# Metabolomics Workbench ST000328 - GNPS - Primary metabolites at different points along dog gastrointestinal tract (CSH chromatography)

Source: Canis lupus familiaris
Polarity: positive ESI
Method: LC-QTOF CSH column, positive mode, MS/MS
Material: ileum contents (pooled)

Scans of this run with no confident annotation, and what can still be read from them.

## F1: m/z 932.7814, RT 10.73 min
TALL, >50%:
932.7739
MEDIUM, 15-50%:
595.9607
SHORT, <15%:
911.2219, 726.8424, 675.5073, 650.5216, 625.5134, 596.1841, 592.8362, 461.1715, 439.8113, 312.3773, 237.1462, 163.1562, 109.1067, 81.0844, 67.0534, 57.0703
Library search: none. Formula: undetermined. Fragments with one fitting formula: 67.0534 C5H7+, 57.0703 C4H9+.

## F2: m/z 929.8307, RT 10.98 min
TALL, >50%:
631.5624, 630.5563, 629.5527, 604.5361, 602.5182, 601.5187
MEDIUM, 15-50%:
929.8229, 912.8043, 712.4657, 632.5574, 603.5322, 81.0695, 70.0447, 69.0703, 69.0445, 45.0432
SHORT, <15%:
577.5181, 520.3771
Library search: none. Formula: undetermined. Fragments with one fitting formula: 81.0695 C6H9+, 69.0703 C5H9+, 69.0445 C3H5N2+.

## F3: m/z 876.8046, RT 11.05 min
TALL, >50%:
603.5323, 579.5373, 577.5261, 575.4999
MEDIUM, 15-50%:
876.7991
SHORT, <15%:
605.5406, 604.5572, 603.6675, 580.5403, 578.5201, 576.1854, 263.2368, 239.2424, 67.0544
The ion is C55H106NO6+. This scan alone may not settle the call. (p = 0.98).
Assigned peaks: m/z 876.7991 C55H106NO6+ precursor | m/z 603.5323 C39H71O4+ | m/z 575.4999 C37H67O4+ | m/z 263.2368 C18H31O+
